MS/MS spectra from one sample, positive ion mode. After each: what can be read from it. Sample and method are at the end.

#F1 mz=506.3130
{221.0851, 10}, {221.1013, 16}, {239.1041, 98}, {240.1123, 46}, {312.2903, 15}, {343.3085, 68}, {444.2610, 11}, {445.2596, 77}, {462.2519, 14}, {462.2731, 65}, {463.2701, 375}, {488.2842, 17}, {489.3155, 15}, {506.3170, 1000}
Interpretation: Ion formula probably C23H48NNaO7P+. The selected precursor is its M+2 isotope peak. RT 149 s.

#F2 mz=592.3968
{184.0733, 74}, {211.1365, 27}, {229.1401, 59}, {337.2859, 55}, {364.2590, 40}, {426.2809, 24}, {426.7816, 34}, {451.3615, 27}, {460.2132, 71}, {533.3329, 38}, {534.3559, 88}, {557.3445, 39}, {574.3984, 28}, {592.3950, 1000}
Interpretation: Tentatively the lipid PC 22:1 (C30H59NO8P, [M]+). RT 150 s.

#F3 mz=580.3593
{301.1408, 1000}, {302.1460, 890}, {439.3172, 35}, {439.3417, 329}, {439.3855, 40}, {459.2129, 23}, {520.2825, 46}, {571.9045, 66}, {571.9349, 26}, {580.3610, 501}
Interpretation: Neutral losses: C2H8NO4P to 439.3417. Formula candidates: C28H55NO9P+ (69% of fragment height); C30H50N3O8+ (67% of fragment height). Top candidate: [M+H]+ of C28H54NO9P. If C28H55NO9P+: assigned ions: 439.3417 C26H47O5+, 301.1408 C11H26O7P+. RT 157 s.

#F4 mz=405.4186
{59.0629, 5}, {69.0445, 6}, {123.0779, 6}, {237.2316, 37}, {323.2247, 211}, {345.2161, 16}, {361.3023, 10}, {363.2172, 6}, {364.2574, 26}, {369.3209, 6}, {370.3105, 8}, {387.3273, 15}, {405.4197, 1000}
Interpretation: Ion formula probably C27H53N2+. RT 189 s.

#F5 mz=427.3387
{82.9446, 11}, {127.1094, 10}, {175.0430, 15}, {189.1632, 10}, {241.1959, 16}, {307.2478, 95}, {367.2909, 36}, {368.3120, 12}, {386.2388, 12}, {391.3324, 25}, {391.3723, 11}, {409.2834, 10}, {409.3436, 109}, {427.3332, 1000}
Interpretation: No confident match or formula. RT 192 s.

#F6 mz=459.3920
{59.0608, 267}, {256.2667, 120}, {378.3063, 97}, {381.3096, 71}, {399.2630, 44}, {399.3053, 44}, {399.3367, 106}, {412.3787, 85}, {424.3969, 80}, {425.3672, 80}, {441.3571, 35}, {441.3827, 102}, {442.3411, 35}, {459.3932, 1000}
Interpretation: Neutral losses: H2O to 441.3827. Low-mass fragments fit 59.0608 C2H7N2+. RT 192 s.

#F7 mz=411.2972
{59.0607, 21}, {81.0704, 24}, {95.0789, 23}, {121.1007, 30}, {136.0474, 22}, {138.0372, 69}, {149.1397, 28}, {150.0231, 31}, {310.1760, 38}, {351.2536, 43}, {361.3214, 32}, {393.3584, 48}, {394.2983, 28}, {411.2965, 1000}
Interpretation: Low-mass fragments fit 149.1397 C5H17N4O+, 121.1007 C9H13+, 81.0704 C6H9+, 59.0607 C2H7N2+. RT 202 s.

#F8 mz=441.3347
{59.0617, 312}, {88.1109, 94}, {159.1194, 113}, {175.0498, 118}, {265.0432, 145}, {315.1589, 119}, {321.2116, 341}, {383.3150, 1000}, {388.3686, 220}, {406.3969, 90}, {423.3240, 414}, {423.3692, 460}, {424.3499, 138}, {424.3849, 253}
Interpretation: Ion formula probably C27H46NaO3+. Another ion of the same compound would help confirm this. RT 222 s.

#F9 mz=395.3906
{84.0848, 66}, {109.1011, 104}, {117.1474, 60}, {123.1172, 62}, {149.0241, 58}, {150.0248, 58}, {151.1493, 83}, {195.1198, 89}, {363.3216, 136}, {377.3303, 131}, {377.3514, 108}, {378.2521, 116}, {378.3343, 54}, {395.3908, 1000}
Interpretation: Low-mass fragments fit 123.1172 C9H15+, 109.1011 C8H13+. RT 224 s.

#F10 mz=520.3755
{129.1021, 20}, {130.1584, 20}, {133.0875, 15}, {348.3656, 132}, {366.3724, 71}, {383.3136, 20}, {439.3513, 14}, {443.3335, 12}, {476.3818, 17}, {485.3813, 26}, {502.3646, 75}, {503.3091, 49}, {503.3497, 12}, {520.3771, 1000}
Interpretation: Ion formula probably C27H55NO6P+. RT 231 s.

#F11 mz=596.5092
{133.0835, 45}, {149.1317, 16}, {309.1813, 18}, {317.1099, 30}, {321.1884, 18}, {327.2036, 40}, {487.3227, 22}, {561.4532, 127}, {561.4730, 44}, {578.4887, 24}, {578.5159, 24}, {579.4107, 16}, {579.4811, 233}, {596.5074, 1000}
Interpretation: Ion formula probably C32H70NO8+. RT 262 s.

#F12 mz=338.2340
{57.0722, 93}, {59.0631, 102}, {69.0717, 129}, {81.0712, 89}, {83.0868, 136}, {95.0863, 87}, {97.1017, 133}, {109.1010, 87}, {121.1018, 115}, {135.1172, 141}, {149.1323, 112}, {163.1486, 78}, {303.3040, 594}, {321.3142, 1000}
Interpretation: Low-mass fragments fit 163.1486 C12H19+, 149.1323 C11H17+, 135.1172 C10H15+, 121.1018 C9H13+, 109.1010 C8H13+, 97.1017 C7H13+, 95.0863 C7H11+. RT 268 s.

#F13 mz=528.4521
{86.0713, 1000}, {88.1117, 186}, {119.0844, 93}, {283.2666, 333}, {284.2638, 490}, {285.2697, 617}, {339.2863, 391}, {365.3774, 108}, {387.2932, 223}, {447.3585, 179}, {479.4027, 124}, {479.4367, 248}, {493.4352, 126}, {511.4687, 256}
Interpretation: Low-mass fragments fit 88.1117 C5H14N+, 86.0713 C3H8N3+. RT 279 s.

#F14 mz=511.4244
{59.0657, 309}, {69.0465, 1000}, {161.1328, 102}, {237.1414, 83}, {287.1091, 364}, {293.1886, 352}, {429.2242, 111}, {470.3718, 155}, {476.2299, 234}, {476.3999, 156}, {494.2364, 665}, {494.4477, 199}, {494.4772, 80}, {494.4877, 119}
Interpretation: Low-mass fragments fit 161.1328 C12H17+. RT 282 s.

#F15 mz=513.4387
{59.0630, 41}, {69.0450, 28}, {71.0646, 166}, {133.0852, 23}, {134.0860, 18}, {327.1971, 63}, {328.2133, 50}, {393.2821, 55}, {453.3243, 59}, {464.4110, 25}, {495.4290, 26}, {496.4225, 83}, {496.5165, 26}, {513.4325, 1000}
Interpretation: Neutral losses: H2O to 495.4290. Low-mass fragments fit 69.0450 C3H5N2+. RT 282 s.

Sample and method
Organism: Mus musculus
Material: macrophages
Treatment: adipocyte conditioned medium, palmitate + oleate
Method: QTOF positive mode
Genotype: RAGE knockout
Study: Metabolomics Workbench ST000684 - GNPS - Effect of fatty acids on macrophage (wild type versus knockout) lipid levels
